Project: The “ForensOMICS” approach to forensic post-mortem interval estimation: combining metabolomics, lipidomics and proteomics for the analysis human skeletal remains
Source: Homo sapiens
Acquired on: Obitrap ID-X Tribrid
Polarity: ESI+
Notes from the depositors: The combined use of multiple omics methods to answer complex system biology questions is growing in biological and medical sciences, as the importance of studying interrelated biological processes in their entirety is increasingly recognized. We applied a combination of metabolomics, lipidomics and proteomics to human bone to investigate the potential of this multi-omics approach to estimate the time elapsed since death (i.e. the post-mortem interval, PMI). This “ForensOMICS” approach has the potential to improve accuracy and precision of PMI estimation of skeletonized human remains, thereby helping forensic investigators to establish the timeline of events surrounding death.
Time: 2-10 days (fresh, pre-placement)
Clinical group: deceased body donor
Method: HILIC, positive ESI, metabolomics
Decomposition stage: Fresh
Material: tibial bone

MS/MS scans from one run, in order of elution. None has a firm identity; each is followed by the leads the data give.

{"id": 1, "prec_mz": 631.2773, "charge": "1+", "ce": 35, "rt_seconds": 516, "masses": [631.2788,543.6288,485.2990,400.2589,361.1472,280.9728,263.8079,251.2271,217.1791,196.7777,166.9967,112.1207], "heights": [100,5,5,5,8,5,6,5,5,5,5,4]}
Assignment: Ion formula probably C26H40N8NaO9+. This ion alone may not settle the call.

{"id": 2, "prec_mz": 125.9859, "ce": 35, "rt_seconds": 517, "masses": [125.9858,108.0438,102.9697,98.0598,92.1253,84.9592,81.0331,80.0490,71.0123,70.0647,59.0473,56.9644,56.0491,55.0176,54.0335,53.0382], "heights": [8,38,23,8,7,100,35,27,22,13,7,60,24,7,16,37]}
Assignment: Unknown. The spectrum may be mixed.

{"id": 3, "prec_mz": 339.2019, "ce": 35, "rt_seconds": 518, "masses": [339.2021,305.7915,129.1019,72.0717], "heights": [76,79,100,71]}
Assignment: Ion formula C16H27N4O4+; adduct and structure open. This scan alone may not settle the call.

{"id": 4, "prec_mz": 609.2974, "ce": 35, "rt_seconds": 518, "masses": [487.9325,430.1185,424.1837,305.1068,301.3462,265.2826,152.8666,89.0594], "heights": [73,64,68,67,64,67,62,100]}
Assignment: Ion formula probably C26H41N8O9+. This scan alone may not settle the call.

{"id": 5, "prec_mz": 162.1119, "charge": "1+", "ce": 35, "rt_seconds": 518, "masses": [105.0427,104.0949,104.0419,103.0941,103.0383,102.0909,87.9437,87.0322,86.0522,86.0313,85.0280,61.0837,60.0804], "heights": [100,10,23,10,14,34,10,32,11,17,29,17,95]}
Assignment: Ion formula C7H16NO3+; adduct and structure open.

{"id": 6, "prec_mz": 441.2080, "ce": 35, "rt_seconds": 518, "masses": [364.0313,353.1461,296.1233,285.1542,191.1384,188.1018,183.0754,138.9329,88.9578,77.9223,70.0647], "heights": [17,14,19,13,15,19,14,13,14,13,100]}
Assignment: Ion formula probably C18H29N6O7+. This ion alone may not settle the call.
Peaks:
- 70.0647 C4H8N+
- 183.0754 C8H11N2O3+
- 188.1018 C7H14N3O3+
- 191.1384 C8H19N2O3+
- 285.1542 C12H21N4O4+ (loss of C6H8N2O3)
- 296.1233 C13H18N3O5+ (loss of C5H11N3O2)

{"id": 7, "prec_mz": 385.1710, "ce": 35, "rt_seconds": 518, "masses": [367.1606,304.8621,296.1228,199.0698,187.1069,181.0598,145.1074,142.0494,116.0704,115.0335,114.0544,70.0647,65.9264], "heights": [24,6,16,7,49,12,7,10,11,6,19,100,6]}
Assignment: Ranked ion formulas (unconfirmed): C16H25N4O7+ (86% of fragment height). The first would be C16H24N4O7 as [M+H]+. Under C16H25N4O7+: fragments: 367.1606 C16H23N4O6+, 296.1228 C13H18N3O5+, 199.0698 C8H11N2O4+, 187.1069 C8H15N2O3+, 181.0598 C8H9N2O3+, 145.1074 C5H13N4O+, 142.0494 C6H8NO3+, 116.0704 C5H10NO2+, 114.0544 C5H8NO2+, 70.0647 C4H8N+. Neutral losses: H2O to 367.1606.

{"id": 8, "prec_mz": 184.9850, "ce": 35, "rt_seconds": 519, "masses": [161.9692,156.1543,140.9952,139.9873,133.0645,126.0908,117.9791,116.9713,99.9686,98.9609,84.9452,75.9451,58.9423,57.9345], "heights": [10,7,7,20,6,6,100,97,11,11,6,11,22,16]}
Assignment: Reads as inorganic or metal-containing ion.

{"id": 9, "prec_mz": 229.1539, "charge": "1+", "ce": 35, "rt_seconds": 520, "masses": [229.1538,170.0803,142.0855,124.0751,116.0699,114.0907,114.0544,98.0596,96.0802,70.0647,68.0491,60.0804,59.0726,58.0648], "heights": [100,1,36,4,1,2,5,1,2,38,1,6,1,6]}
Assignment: Likely Tmap, CC(C(=O)N1CCCC1C(=O)[O-])[N+](C)(C)C (C11H21N2O3, [M]+).
Structure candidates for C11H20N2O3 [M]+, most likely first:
- Tmap, CC(C(=O)N1CCCC1C(=O)[O-])[N+](C)(C)C (0.70)
- other (0.30)
Peaks:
- 58.0648 C3H8N+ (loss of C8H13NO3)
- 60.0804 C3H10N+ protonated trimethylamine
- 70.0647 C4H8N+ pyrrolinium (proline/pyrrolidine immonium)
- 96.0802 C6H10N+ (loss of C5H11NO3)
- 114.0544 C5H8NO2+ (loss of C6H13NO)
- 114.0907 C6H12NO+ (loss of C5H9NO2)
- 124.0751 C7H10NO+ (loss of C4H11NO2)
- 142.0855 C7H12NO2+ (loss of C4H9NO)
- 229.1538 C11H21N2O3+ (precursor)

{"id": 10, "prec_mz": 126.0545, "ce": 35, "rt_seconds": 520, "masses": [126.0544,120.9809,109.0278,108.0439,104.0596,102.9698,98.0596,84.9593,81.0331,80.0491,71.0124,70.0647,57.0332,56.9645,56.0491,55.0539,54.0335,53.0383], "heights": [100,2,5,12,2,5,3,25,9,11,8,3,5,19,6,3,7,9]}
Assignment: Likely formula C6H7NO2 ([M+H]+, ion C6H8NO2+).
Structure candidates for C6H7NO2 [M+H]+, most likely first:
- 2-methyl-4H-1,4-oxazepin-5-one, CC1=CNC(=O)C=CO1 (0.05)
- 5-hydroxy-2-methyl-3H-pyridin-4-one, CC1=NC=C(O)C(=O)C1 (0.04)
- 5-hydroxy-6-methyl-3H-pyridin-4-one, CC1=C(O)C(=O)CC=N1 (0.03)
- other (0.88)
Peaks:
- 53.0383 C4H5+ (loss of C2H3NO2)
- 54.0335 C3H4N+ (loss of C3H4O2)
- 55.0539 C4H7+ (loss of C2HNO2)
- 56.0491 C3H6N+ (loss of C3H2O2)
- 57.0332 C3H5O+ (loss of C3H3NO)
- 70.0647 C4H8N+ (loss of C2O2)
- 71.0124 C3H3O2+ (loss of C3H5N)
- 80.0491 C5H6N+ (loss of CH2O2)
- 81.0331 C5H5O+ (loss of CH3NO)
- 98.0596 C5H8NO+ (loss of CO)
- 108.0439 C6H6NO+ (loss of H2O)
- 109.0278 C6H5O2+ (loss of NH3)
- 126.0544 C6H8NO2+ (precursor)

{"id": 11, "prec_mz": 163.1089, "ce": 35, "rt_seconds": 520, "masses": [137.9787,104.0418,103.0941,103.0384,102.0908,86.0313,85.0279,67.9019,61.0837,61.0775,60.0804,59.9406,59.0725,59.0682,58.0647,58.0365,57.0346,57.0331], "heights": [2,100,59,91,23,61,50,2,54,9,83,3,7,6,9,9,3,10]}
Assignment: Not annotated. The spectrum may be mixed.

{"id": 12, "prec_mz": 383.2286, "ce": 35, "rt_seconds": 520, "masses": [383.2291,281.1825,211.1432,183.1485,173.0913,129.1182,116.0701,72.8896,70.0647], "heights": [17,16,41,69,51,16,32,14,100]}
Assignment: No confident match or formula.

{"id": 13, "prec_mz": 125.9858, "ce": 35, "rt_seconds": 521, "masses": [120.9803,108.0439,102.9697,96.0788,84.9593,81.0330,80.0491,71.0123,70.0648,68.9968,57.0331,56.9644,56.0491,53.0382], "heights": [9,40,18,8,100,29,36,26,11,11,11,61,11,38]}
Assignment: No annotation. The spectrum may be mixed.

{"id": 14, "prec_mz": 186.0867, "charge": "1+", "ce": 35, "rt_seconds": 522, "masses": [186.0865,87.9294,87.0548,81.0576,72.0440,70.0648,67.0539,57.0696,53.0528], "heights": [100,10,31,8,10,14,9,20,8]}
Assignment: Ion formula probably C7H12N3O3+.
Peaks:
- 57.0696 C4H9+ (loss of C3H3N3O3)
- 67.0539 C5H7+ (loss of C2H5N3O3)
- 70.0648 C4H8N+ (loss of C3H4N2O3)
- 72.0440 C3H6NO+ (loss of C4H6N2O2)
- 87.0548 C3H7N2O+ (loss of C4H5NO2)
- 186.0865 C7H12N3O3+ (precursor)

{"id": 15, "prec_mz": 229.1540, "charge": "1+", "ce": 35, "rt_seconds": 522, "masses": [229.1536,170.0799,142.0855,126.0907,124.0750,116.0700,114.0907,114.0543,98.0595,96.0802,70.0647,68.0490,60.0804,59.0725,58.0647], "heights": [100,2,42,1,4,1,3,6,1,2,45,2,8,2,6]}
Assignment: Tentatively Tmap, CC(C(=O)N1CCCC1C(=O)[O-])[N+](C)(C)C (C11H21N2O3, [M]+).
Structure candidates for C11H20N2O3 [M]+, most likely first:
- Tmap, CC(C(=O)N1CCCC1C(=O)[O-])[N+](C)(C)C (0.70)
- other (0.30)
Peaks:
- 58.0647 C3H8N+ (loss of C8H13NO3)
- 60.0804 C3H10N+ (loss of C8H11NO3)
- 70.0647 C4H8N+ (loss of C7H13NO3)
- 96.0802 C6H10N+ (loss of C5H11NO3)
- 114.0543 C5H8NO2+ (loss of C6H13NO)
- 114.0907 C6H12NO+ (loss of C5H9NO2)
- 124.0750 C7H10NO+ (loss of C4H11NO2)
- 142.0855 C7H12NO2+ (loss of C4H9NO)
- 229.1536 C11H21N2O3+ (precursor)

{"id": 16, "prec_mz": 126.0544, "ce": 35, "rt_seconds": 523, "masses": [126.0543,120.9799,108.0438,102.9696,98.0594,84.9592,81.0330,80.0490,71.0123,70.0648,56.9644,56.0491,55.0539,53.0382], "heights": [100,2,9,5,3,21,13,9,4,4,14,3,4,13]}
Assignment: Ion formula C6H8NO2+; adduct and structure open. Possibly formed in the source.
Peaks:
- 53.0382 C4H5+ (loss of C2H3NO2)
- 55.0539 C4H7+ (loss of C2HNO2)
- 56.0491 C3H6N+ (loss of C3H2O2)
- 70.0648 C4H8N+ (loss of C2O2)
- 71.0123 C3H3O2+ (loss of C3H5N)
- 80.0490 C5H6N+ (loss of CH2O2)
- 81.0330 C5H5O+ (loss of CH3NO)
- 98.0594 C5H8NO+ (loss of CO)
- 108.0438 C6H6NO+ (loss of H2O)
- 126.0543 C6H8NO2+ (precursor)

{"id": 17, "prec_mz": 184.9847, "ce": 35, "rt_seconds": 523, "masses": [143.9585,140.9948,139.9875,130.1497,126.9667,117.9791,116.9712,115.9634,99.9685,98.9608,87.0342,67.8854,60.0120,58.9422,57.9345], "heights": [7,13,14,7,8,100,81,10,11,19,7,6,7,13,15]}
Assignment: Reads as inorganic or metal-containing ion.

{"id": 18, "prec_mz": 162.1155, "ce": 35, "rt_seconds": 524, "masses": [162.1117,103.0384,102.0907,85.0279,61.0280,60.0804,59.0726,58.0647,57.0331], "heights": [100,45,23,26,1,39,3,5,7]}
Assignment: No confident match or formula. The spectrum may be mixed.

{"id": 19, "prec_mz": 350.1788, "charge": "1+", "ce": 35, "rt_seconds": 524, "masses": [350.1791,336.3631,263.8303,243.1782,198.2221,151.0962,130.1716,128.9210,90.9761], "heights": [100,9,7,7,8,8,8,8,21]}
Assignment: Ion formula probably C14H25N5NaO4+. This ion alone may not settle the call.

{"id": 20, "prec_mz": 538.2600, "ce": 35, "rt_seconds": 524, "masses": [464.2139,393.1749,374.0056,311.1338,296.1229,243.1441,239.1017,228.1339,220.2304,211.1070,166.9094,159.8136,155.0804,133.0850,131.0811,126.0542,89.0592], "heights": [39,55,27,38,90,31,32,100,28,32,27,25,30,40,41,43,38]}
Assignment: Unknown.

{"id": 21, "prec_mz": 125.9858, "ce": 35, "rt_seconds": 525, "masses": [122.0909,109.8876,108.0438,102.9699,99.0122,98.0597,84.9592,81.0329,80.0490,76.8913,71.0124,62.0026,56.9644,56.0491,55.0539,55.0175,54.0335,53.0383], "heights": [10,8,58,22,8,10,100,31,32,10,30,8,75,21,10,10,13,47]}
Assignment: Unknown. The spectrum may be mixed.

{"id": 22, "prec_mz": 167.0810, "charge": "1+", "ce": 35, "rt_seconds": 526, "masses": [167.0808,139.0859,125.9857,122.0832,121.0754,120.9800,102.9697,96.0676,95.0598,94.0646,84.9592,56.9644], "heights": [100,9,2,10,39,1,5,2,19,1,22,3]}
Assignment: Ion formula probably C8H11N2O2+.
Structure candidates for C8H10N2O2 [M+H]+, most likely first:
- Cc1cnc2n1C(C(=O)O)CC2 (0.19)
- Cc1cn2c(n1)CCC2C(=O)O (0.16)
- 5,6,7,8-tetrahydroimidazo[1,2-a]pyridine-5-carboxylic acid, O=C(O)C1CCCc2nccn21 (0.05)
- other (0.60)
Peaks:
- 95.0598 C5H7N2+ (loss of C3H4O2)
- 121.0754 C7H9N2+ (loss of CH2O2)
- 122.0832 C7H10N2+•
- 139.0859 C7H11N2O+ (loss of CO)
- 167.0808 C8H11N2O2+ (precursor)

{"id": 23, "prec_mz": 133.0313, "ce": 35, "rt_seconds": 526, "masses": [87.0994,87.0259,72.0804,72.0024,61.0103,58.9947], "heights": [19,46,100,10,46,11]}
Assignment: Ion formula C5H9O2S+; adduct and structure open. This ion alone may not settle the call. Much of the strong signal is not assigned to this ion.

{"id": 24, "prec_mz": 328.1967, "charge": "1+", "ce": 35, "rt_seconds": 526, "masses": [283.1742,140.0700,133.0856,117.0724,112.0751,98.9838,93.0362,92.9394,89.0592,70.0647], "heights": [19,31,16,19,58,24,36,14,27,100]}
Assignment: Likely formula C14H25N5O4 ([M+H]+, ion C14H26N5O4+). This scan alone may not settle the call. The spectrum may be mixed.
Structure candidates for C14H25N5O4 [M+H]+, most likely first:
- NCCCCC(NC(=O)C1CCCN1C=O)C(=O)NCC(N)=O (in silico) (0.17)
- other (0.83)
Peaks:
- 70.0647 C4H8N+
- 112.0751 C6H10NO+
- 140.0700 C7H10NO2+ (loss of C7H16N4O2)
- 283.1742 C13H23N4O3+ (loss of CH3NO)

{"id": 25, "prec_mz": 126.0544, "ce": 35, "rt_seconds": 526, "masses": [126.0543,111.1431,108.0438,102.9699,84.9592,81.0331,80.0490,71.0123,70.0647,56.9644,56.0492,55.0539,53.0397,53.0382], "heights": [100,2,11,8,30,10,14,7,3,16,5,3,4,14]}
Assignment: Ion formula C6H8NO2+; adduct and structure open. Possibly formed in the source.
Peaks:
- 53.0382 C4H5+ (loss of C2H3NO2)
- 55.0539 C4H7+ (loss of C2HNO2)
- 56.0492 C3H6N+ (loss of C3H2O2)
- 70.0647 C4H8N+ (loss of C2O2)
- 71.0123 C3H3O2+ (loss of C3H5N)
- 80.0490 C5H6N+ (loss of CH2O2)
- 81.0331 C5H5O+ (loss of CH3NO)
- 108.0438 C6H6NO+ (loss of H2O)
- 126.0543 C6H8NO2+ (precursor)
